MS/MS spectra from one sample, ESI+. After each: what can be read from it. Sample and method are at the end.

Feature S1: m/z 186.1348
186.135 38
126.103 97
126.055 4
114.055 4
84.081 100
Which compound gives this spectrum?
Tentative composition C7H16N5O+. Confidence 0.63. Observed at 6.6 min.
Peaks:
84.081 C5H10N+
126.103 C6H12N3+ (CH4N2O lost)
186.135 C7H16N5O+ precursor

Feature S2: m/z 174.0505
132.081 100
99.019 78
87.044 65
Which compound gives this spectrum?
Tentative composition C5H8N3O4+. Confidence 0.54. Observed at 5.4 min.
Peaks:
87.044 C4H7O2+ (CHN3O2 lost)
99.019 C3H3N2O2+ (C2H5NO2 lost)

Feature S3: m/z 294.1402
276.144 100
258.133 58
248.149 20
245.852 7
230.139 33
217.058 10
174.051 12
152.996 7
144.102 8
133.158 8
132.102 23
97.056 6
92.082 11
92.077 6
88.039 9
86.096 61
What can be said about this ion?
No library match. No formula scored well. By mass alone: 88.039 C3H6NO2+, 86.096 C5H12N+. Observed at 6.3 min.

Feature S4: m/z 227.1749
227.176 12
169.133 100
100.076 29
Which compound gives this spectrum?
C12H23N2O2+; most likely C12H22N2O2 as [M+H]+. No structure assigned. Confidence 0.86. Observed at 5.8 min.
Peaks:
100.076 C5H10NO+
169.133 C9H17N2O+ (C3H6O lost)
227.176 C12H23N2O2+ precursor

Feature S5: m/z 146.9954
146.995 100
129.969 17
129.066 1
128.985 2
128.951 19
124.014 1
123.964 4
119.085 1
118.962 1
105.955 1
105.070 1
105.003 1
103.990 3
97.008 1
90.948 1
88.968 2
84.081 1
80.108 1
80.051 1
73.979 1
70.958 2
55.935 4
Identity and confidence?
Ion formula C4H4ClN2O2+; adduct and structure open. Observed at 5.2 min.

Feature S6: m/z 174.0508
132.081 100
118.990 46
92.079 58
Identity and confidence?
Tentative composition C5H8N3O4+. Observed at 6.3 min.

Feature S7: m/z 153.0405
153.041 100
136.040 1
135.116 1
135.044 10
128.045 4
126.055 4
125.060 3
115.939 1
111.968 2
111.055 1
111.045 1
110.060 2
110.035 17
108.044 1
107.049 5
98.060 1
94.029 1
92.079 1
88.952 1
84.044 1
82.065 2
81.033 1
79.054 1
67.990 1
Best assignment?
C5H5N4O2+; most likely C5H4N4O2 as [M+H]+. No structure assigned. Observed at 6.6 min.

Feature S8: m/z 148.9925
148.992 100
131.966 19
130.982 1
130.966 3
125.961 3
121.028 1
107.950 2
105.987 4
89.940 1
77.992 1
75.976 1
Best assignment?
Reads as inorganic or metal-containing ion. Confidence 0.80. Observed at 5.0 min.

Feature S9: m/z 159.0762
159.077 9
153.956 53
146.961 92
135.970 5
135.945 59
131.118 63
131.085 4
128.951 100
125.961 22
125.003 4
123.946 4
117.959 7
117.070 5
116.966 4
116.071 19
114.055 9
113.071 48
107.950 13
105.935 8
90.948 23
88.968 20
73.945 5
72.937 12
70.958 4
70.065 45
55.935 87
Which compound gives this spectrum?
Reads as inorganic or metal-containing ion. Confidence 0.80. Observed at 6.6 min.

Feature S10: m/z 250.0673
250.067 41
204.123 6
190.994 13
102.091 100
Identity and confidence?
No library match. Ranked ion formulas (unconfirmed): C5H17NO8P+ 0.12. Losses from the precursor: C3H9N to 190.994. Observed at 6.6 min.

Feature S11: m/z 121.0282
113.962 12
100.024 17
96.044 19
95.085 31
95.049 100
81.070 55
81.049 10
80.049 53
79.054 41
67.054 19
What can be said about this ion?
Tentative composition C7H5O2+. Another ion of the same compound would help confirm this. Some main peaks are unassigned, so the spectrum may be mixed. Observed at 5.8 min.

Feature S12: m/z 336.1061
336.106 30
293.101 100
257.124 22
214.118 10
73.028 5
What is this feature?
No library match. No formula scored well. Losses from the precursor: HNCO to 293.101. By mass alone: 73.028 C3H5O2+. Observed at 5.5 min.

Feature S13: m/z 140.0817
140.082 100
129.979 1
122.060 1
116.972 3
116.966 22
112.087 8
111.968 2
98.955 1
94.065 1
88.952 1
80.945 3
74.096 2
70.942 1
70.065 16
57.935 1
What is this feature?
C6H10N3O+; most likely C6H9N3O as [M+H]+. No structure assigned. Observed at 6.4 min.

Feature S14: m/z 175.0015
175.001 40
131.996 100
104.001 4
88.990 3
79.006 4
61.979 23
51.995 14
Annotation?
[M+K]+ of C5H4N4O; best candidate, uncertain: Hypoxanthine, Oc1ncnc2nc[nH]c12. Another ion of the same compound would help confirm this. Confidence 0.53. Observed at 5.5 min.
Peaks:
51.995 C3O+•
131.996 C4H3KN3+ (HNCO lost)
175.001 C5H4KN4O+ precursor

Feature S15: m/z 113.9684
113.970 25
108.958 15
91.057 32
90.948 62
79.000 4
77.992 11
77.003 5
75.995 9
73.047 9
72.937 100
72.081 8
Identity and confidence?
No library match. No formula scored well. Losses from the precursor: HCl to 77.992. Observed at 5.3 min.

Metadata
Species: Homo sapiens
Material: cord serum
Method: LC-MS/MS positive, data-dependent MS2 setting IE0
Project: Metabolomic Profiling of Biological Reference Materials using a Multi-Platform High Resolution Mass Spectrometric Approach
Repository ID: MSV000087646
